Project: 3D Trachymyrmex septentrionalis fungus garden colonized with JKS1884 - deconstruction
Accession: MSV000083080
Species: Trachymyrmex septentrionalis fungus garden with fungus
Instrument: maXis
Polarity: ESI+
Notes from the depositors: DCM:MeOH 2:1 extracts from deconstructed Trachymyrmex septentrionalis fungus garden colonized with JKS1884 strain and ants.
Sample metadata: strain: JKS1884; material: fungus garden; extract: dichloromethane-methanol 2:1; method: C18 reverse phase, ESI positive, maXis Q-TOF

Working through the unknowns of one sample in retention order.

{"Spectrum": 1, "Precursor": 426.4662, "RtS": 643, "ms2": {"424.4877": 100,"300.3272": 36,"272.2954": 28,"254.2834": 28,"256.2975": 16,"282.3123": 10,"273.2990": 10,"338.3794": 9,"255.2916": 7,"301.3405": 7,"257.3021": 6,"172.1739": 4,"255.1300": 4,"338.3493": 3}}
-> Ion formula probably C28H60NO+. A better scan would help confirm this.

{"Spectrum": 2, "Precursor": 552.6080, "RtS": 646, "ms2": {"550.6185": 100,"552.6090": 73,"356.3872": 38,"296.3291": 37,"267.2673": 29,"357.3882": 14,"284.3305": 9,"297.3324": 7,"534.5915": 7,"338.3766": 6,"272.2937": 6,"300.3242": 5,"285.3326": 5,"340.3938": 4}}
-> Ion formula probably C37H78NO+.

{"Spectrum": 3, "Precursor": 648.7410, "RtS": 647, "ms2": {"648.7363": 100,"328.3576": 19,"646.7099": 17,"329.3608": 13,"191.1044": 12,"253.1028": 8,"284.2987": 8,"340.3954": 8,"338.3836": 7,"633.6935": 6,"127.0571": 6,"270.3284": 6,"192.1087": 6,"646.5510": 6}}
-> Ion formula probably C45H94N+. A better scan would help confirm this.

{"Spectrum": 4, "Precursor": 442.4618, "RtS": 649, "ms2": {"338.3788": [100, "C23H48N+"],"340.3928": [84, "C23H50N+"],"356.3874": [83, "C23H50NO+"],"300.3253": [54, "C19H42NO+"],"339.3795": 28,"341.4005": 21,"357.3940": 19,"424.4433": 18,"301.3259": 16,"442.4648": [15, "precursor"],"282.3161": [14, "C19H40N+"],"394.4377": 11,"425.4544": 11,"439.4946": 9}}
-> Ion formula probably C28H60NO2+. A better scan would help confirm this.

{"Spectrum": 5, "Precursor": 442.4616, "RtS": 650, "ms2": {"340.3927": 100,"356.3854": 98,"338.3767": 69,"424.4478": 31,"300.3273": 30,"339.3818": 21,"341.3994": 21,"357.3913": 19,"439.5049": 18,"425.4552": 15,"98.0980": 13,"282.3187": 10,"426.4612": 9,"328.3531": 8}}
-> Ion formula C28H60NO2+; adduct and structure open. A better scan would help confirm this.

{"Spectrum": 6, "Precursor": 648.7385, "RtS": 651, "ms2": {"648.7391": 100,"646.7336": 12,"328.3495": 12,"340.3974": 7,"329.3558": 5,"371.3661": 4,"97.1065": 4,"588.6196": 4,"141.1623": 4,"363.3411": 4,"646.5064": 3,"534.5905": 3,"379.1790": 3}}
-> Ion formula probably C45H94N+. A better scan would help confirm this.

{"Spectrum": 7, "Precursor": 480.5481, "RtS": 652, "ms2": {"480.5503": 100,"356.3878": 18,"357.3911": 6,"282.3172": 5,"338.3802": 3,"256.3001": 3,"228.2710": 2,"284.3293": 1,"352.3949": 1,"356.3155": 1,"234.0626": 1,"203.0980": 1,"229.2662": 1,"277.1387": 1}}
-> Ion formula probably C33H70N+. A better scan would help confirm this.

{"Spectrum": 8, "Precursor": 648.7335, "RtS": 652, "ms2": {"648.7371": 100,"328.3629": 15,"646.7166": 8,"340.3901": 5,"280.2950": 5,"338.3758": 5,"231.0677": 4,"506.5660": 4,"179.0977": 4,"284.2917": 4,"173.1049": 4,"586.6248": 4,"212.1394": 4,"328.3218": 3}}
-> Ion formula probably C45H94N+. A better scan would help confirm this.

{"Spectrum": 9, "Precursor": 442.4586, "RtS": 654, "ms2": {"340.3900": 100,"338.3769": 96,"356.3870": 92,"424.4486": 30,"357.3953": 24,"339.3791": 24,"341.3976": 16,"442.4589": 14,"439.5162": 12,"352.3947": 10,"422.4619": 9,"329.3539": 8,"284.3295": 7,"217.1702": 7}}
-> Neutral losses: H2O to 424.4486. Formula: undetermined. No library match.

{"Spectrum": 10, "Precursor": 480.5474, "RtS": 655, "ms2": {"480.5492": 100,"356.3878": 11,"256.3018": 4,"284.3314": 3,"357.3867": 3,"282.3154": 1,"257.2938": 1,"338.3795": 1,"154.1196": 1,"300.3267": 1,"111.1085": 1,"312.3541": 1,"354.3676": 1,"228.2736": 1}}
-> Ion formula probably C33H70N+. A better scan would help confirm this.

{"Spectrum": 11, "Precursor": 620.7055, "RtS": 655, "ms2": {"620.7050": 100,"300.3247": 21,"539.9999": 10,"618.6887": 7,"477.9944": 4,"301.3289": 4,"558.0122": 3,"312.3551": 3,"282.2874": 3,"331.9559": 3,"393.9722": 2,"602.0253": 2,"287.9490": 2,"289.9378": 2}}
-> Likely inorganic or metal-containing ion. A better scan would help confirm this.

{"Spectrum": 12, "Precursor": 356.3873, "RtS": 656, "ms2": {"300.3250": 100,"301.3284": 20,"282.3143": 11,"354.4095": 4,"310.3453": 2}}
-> Neutral losses: C4H8 to 300.3250. Tentative formulas, best first: C23H50NO+, score 0.56. Top candidate: [M+H]+ of C23H49NO. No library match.

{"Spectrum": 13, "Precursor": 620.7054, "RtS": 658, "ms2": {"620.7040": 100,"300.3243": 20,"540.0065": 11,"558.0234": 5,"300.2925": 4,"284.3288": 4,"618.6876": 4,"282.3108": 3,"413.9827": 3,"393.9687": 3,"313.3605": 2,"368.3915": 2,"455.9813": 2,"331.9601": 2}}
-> Likely inorganic or metal-containing ion. A better scan would help confirm this.

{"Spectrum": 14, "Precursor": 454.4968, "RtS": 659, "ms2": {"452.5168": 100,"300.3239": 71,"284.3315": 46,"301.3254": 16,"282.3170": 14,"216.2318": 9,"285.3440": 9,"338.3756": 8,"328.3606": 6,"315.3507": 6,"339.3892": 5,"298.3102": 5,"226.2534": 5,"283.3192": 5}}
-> Ion formula probably C30H64NO+. A better scan would help confirm this.

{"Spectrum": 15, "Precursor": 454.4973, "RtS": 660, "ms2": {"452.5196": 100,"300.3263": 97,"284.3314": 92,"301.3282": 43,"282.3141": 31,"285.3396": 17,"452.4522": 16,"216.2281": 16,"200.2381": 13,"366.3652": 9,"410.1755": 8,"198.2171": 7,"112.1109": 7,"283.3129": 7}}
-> Ion formula probably C30H64NO+. A better scan would help confirm this.

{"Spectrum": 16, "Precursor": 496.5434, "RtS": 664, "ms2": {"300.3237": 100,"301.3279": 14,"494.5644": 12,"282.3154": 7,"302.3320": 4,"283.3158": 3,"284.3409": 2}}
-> Ion formula probably C33H70NO+. A better scan would help confirm this.

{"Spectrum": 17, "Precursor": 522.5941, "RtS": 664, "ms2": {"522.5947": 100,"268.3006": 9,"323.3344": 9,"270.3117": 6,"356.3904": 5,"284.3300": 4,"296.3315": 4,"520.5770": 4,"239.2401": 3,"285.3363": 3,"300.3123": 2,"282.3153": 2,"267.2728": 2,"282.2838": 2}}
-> Ion formula probably C36H76N+. A better scan would help confirm this.

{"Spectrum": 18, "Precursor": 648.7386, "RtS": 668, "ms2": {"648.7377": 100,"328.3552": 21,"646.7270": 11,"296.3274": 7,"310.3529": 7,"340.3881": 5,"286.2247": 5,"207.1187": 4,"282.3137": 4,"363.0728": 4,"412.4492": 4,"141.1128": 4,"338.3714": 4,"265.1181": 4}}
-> Ion formula probably C45H94N+. A better scan would help confirm this.

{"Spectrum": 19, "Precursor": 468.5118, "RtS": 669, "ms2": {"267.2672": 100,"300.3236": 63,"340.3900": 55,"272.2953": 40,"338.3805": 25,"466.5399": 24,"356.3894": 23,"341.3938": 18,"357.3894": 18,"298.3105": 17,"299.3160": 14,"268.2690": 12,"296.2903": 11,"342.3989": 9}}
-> Ion formula probably C31H66NO+. A better scan would help confirm this. Some main peaks are unassigned, so the spectrum may be mixed.

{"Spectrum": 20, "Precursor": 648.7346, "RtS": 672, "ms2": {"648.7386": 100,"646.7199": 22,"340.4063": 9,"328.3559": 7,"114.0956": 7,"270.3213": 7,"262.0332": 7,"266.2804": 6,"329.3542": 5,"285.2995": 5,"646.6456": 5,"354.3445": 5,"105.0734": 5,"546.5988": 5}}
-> Ion formula probably C45H94N+. A better scan would help confirm this.

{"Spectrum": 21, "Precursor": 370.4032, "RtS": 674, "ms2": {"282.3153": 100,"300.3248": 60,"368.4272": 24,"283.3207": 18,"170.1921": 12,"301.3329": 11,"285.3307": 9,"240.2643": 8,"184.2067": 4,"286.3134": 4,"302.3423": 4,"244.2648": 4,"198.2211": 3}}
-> Ion formula probably C24H52NO+. A better scan would help confirm this.

{"Spectrum": 22, "Precursor": 370.4029, "RtS": 675, "ms2": {"282.3147": [100, "C19H40N+"],"300.3240": 50,"283.3204": 13,"301.3282": 11,"368.4248": 8,"268.3026": 7,"370.3984": 6,"284.3280": 6,"156.1762": 5,"142.1562": 2,"198.2238": 2,"240.2652": 2}}
-> Ion formula probably C24H52NO+. A better scan would help confirm this.

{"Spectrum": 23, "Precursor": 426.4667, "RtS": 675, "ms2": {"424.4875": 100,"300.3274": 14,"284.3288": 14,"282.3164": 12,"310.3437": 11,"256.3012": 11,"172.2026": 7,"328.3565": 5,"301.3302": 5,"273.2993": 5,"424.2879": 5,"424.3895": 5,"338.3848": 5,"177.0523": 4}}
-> Ion formula probably C28H60NO+. A better scan would help confirm this.

{"Spectrum": 24, "Precursor": 370.4030, "RtS": 676, "ms2": {"282.3145": [100, "C19H40N+"],"300.3248": 54,"283.3175": 15,"370.4035": [13, "precursor"],"284.3276": 9,"301.3300": 8,"268.2986": 4,"240.2705": 4,"368.4232": 4,"254.2781": 3,"156.1752": 3,"198.2230": 3,"184.2072": 3,"142.1595": 2}}
-> Ion formula probably C24H52NO+. A better scan would help confirm this.

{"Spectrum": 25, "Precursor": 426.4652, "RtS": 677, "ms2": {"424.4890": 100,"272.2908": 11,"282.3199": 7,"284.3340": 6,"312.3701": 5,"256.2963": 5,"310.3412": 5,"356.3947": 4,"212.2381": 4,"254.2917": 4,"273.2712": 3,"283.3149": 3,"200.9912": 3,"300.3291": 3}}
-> Ion formula probably C28H60NO+. A better scan would help confirm this. Some main peaks are unassigned, so the spectrum may be mixed.

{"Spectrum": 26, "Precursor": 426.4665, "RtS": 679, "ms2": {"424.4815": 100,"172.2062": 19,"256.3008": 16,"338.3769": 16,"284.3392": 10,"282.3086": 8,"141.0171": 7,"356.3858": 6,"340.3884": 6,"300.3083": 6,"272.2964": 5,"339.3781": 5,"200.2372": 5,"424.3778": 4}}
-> Ion formula probably C28H60NO+.

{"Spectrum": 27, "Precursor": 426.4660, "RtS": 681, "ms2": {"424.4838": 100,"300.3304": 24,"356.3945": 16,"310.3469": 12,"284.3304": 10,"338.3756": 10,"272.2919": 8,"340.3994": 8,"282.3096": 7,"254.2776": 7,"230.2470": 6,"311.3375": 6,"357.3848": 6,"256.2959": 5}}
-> Ion formula C28H60NO+; adduct and structure open. A better scan would help confirm this. Some main peaks are unassigned, so the spectrum may be mixed.

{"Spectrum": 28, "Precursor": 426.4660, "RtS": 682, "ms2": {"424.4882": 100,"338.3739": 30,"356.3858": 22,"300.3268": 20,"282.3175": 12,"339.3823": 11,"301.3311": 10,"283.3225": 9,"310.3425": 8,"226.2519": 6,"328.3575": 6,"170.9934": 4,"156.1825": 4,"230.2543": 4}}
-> Ion formula probably C28H60NO+. A better scan would help confirm this. Some main peaks are unassigned, so the spectrum may be mixed.

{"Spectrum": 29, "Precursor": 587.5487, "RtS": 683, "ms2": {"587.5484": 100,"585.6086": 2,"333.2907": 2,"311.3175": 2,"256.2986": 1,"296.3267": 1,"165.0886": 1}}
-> Ion formula C36H72N2NaO2+; adduct and structure open. Another ion of the same compound would help confirm this.
